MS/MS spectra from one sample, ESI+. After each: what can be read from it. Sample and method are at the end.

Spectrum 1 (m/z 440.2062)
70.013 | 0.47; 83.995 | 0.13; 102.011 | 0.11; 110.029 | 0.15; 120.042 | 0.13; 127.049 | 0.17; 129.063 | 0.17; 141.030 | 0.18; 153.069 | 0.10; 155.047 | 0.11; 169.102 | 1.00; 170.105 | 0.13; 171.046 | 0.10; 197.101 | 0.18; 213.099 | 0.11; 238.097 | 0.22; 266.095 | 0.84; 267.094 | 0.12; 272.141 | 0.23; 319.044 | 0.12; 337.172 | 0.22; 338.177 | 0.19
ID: Small ions: 169.102 C13H13+. RT = 130 s

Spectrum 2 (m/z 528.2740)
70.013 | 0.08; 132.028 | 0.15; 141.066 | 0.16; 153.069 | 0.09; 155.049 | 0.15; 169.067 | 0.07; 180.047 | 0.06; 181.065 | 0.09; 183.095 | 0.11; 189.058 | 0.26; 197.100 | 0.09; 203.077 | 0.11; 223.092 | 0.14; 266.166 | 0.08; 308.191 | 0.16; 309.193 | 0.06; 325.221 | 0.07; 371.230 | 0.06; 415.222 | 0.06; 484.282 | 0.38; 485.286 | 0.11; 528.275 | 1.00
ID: Neutral losses: CO2 to 484.282. RT = 136 s

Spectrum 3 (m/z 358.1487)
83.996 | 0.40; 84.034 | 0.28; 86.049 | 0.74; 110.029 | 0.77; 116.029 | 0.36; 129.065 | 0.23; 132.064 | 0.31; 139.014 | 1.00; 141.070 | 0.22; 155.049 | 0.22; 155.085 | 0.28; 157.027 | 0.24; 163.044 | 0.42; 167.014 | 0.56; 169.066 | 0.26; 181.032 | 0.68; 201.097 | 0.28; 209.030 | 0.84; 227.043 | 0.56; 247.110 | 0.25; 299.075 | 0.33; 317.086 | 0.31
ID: Neutral losses: C3H9N to 299.075. Small ions: 141.070 C11H9+. RT = 142 s

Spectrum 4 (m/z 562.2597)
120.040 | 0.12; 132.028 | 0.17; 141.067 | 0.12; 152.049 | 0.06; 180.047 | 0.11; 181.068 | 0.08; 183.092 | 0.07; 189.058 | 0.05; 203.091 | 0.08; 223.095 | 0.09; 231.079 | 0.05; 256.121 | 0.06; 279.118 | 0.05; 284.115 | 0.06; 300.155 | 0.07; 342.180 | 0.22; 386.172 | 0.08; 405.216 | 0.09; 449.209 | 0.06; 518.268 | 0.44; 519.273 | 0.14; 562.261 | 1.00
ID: Neutral losses: CO2 to 518.268. RT = 145 s

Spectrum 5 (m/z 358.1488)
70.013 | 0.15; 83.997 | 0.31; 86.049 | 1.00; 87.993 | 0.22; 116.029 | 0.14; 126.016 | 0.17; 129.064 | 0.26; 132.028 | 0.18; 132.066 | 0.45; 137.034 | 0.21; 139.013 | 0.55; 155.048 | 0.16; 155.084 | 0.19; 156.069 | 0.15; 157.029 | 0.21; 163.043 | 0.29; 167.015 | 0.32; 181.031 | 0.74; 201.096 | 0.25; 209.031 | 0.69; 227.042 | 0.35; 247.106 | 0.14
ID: Small ions: 139.013 C5H3N2O3+, 132.066 C5H10NO3+. RT = 145 s

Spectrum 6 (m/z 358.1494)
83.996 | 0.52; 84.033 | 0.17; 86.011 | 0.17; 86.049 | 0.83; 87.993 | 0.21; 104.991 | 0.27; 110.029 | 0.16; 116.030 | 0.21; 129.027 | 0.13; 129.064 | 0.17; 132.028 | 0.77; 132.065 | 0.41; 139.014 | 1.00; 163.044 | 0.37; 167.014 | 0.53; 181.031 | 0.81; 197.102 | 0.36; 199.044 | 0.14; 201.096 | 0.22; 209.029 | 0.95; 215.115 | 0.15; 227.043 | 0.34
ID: Small ions: 132.065 C5H10NO3+. RT = 149 s

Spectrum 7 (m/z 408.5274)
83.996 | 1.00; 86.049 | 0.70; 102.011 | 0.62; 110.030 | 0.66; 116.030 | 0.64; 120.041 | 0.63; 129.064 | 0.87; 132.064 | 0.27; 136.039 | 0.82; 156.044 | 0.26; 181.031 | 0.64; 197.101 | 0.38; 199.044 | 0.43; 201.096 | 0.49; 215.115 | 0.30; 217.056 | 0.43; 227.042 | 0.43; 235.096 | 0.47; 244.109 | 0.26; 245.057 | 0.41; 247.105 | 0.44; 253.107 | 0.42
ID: Small ions: 132.064 C5H10NO3+. RT = 158 s

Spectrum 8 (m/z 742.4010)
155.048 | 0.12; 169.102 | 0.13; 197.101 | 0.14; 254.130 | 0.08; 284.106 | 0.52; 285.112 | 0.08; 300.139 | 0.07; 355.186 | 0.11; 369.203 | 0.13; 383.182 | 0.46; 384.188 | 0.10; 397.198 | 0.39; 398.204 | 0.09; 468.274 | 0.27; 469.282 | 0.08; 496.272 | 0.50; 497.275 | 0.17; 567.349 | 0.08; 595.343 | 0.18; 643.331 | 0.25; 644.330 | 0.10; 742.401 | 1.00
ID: Formula candidates: C37H60NO14+ (score 0.62, explains 96%). If C37H60NO14+: peaks explained: 644.330 C31H50NO13+, 643.331 C32H51O13+, 595.343 C32H51O10+, 567.349 C31H51O9+, 496.272 C22H42NO11+, 383.182 C30H23+, 369.203 C23H29O4+, 300.139 C21H18NO+, 284.106 C20H14NO+, 197.101 C7H17O6+, 169.102 C13H13+. RT = 165 s

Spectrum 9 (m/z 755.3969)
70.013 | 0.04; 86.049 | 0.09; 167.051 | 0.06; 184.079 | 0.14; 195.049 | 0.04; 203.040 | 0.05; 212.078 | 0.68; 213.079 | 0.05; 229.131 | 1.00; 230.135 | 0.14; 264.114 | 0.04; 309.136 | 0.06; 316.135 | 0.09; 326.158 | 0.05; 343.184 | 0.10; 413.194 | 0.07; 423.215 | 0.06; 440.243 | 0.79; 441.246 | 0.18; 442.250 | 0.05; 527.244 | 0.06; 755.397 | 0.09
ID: Unknown. RT = 178 s

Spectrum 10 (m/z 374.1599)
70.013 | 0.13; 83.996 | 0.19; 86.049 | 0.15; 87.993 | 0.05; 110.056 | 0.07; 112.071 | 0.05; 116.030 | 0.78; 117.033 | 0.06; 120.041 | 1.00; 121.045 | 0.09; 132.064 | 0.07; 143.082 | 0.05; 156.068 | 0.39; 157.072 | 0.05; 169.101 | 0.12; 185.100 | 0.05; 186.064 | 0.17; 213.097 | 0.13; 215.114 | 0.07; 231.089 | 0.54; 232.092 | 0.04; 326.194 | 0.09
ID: Small ions: 169.101 C13H13+, 132.064 C5H10NO3+. RT = 180 s

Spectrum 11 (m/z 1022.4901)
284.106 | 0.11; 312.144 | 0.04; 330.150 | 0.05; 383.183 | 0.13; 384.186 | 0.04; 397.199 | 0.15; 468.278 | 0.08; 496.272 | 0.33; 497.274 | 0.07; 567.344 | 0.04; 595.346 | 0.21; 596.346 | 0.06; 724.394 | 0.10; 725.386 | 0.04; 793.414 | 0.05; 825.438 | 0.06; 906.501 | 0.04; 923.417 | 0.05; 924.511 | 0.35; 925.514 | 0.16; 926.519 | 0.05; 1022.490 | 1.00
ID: Neutral losses: H3PO4 to 924.511. RT = 184 s

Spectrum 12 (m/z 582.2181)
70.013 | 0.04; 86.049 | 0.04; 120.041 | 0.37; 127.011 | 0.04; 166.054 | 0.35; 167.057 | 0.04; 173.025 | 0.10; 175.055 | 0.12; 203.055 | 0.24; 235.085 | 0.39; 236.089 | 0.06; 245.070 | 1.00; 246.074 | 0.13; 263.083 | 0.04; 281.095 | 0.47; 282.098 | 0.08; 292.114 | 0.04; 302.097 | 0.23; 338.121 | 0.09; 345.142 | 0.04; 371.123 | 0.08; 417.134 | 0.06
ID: Formula candidates: C31H36NO8S+ (score 0.20, explains 91%). RT = 190 s

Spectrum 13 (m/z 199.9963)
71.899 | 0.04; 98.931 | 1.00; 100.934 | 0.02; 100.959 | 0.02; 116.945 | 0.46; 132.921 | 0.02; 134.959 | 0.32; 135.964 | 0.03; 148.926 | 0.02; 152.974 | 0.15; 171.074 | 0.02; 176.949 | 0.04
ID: Likely inorganic or metal-containing ion. (p = 0.80). RT = 210 s

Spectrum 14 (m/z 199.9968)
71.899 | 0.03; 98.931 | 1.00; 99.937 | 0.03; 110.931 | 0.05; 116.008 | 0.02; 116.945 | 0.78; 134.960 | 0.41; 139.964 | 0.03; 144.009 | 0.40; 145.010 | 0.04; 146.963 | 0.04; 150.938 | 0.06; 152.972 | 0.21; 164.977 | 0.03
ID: Likely inorganic or metal-containing ion. (p = 0.80). RT = 211 s

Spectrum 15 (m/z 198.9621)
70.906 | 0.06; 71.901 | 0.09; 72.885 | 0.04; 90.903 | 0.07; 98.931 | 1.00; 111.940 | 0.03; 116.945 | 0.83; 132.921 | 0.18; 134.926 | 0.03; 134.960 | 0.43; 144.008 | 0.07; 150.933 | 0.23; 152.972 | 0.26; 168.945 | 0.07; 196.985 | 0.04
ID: Likely inorganic or metal-containing ion. (p = 0.80). RT = 215 s

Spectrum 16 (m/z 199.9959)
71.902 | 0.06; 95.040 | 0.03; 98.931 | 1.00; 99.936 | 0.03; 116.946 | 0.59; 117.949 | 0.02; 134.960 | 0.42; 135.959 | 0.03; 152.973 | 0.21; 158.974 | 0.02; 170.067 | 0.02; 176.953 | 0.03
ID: Likely inorganic or metal-containing ion. (p = 0.80). RT = 218 s

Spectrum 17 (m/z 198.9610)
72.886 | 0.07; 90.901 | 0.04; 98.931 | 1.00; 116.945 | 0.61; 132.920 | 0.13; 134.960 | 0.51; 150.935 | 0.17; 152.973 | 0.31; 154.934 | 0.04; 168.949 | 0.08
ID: Likely inorganic or metal-containing ion. (p = 0.80). RT = 236 s

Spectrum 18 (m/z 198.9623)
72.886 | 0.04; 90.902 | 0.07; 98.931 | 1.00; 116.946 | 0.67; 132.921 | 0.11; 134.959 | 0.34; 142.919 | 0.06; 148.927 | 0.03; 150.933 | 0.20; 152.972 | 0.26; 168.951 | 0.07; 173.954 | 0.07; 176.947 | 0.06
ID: Likely inorganic or metal-containing ion. (p = 0.80). RT = 239 s

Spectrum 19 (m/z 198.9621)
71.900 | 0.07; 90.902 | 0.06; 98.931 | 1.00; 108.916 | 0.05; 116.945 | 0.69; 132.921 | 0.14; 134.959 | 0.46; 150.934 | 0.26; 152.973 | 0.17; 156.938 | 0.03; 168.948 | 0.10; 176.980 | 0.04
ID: Likely inorganic or metal-containing ion. (p = 0.80). RT = 241 s

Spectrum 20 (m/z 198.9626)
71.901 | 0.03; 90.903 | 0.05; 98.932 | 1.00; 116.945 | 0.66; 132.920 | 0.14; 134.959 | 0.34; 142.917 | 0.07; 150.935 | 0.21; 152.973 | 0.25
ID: Likely inorganic or metal-containing ion. (p = 0.80). RT = 245 s

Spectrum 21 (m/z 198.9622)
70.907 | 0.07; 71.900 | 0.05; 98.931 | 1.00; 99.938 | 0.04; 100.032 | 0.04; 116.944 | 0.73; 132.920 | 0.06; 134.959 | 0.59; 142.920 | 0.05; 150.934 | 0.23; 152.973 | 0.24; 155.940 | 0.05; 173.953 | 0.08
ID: Likely inorganic or metal-containing ion. (p = 0.80). RT = 249 s

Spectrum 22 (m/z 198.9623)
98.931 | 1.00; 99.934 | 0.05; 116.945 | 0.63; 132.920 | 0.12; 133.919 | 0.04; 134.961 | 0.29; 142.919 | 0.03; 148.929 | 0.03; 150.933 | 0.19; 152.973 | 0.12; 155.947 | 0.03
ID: Likely inorganic or metal-containing ion. (p = 0.80). RT = 251 s

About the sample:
Source: Xenorhabdus hominickii
Acquired on: impact HD
Study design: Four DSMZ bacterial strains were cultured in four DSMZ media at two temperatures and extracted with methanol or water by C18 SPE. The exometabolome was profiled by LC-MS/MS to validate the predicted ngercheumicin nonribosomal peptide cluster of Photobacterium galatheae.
Extract: water
Medium: DSMZ medium 1
Setting: growth temperature 30 C
Strain: DSM 17903
Data set: Untargeted LC-MS/MS bacterial exometabolome
